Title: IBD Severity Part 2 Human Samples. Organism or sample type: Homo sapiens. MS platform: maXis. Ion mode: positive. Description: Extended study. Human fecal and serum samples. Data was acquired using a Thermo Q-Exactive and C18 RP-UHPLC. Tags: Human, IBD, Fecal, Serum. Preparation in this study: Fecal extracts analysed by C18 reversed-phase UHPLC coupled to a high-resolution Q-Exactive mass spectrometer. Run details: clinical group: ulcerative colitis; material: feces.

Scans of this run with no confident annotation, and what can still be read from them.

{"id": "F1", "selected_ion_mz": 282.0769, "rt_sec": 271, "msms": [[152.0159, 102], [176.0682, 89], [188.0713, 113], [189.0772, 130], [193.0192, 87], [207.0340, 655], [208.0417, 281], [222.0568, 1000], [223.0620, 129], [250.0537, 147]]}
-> Tentative composition C13H16NO4S+.
Peak assignments: 222.0568 C11H12NO2S+; 208.0417 C10H10NO2S+; 207.0340 C10H9NO2S+•; 189.0772 C11H11NO2+•; 152.0159 C7H6NOS+

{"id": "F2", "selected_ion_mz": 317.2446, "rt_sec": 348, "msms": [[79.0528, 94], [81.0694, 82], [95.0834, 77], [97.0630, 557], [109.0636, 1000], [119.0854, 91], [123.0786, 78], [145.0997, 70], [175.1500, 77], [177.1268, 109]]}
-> Likely formula C21H32O2 ([M+H]+, ion C21H33O2+). This scan alone may not settle the call.
Peak assignments: 177.1268 C12H17O+; 145.0997 C11H13+; 123.0786 C8H11O+; 119.0854 C9H11+; 109.0636 C7H9O+; 81.0694 C6H9+; 79.0528 C6H7+
Possible structures for C21H32O2 [M+H]+ (probability): 20-hydroxypregn-4-en-3-one, CC(O)C1CCC2C3CCC4=CC(=O)CCC4(C)C3CCC12C 0.29; Calusterone, CC1CC2=CC(=O)CCC2(C)C2CCC3(C)C(CCC3(C)O)C12 0.10; Norboletone, CCC1(O)CCC2C3CCC4=CC(=O)CCC4C3CCC21CC 0.06; something else 0.55

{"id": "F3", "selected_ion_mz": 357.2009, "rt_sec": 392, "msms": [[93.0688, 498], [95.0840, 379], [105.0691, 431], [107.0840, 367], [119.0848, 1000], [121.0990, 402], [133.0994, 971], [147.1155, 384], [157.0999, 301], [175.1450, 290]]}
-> Likely formula C20H30O4 ([M+Na]+, ion C20H30NaO4+).
Peak assignments: 157.0999 C12H13+; 147.1155 C11H15+; 133.0994 C10H13+; 119.0848 C9H11+; 107.0840 C8H11+; 105.0691 C8H9+; 95.0840 C7H11+; 93.0688 C7H9+
Possible structures for C20H30O4 [M+Na]+ (probability): Crispanone, CC=C(C)C(=O)OC1C=C(C)CCC2(O)C(C(C)C)CC(=O)C12C 0.18; Lapidine, CC=C(C)C(=O)OC1CC(C)=CC(=O)C2(C)CCC(O)(C(C)C)C12 0.09; something else 0.73

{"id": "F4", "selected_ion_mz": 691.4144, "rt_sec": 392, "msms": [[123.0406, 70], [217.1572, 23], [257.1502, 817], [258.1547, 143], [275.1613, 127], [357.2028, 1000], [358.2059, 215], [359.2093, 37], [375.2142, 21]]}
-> Tentative composition C40H60NaO8+.
Peak assignments: 357.2028 C22H29O4+; 275.1613 C17H23O3+; 257.1502 C15H22NaO2+; 123.0406 C5H8NaO2+

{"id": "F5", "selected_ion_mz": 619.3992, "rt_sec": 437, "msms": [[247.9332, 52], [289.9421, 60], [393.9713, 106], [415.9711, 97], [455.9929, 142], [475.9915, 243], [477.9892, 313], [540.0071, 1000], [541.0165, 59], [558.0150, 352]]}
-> Tentative composition C30H60NaO11+. Some main peaks are unassigned, so the spectrum may be mixed.

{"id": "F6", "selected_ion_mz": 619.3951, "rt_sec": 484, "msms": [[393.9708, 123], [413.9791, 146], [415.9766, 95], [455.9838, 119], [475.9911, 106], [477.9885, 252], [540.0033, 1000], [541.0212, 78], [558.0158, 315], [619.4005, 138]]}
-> Tentative composition C39H55O6+. The call may need more than this one scan. Some main peaks are unassigned, so the spectrum may be mixed.

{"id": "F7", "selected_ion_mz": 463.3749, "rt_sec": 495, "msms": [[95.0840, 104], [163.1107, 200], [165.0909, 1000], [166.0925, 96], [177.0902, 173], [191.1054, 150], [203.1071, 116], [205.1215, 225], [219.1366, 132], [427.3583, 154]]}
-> Low-mass fragments fit 163.1107 C11H15O+.

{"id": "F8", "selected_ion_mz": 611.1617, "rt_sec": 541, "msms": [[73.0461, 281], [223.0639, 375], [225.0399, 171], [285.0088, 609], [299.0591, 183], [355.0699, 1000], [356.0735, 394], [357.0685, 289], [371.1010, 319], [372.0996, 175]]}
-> Likely siloxane background ion.

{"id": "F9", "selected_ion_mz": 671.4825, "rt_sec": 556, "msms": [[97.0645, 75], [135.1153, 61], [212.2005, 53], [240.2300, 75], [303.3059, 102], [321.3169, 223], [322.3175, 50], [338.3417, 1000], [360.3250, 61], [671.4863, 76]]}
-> Low-mass fragments fit 135.1153 C10H15+, 97.0645 C6H9O+.

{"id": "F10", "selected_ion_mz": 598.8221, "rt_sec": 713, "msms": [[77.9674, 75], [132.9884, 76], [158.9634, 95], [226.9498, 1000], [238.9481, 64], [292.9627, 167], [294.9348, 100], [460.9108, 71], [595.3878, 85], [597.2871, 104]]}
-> Likely inorganic or metal-containing ion.
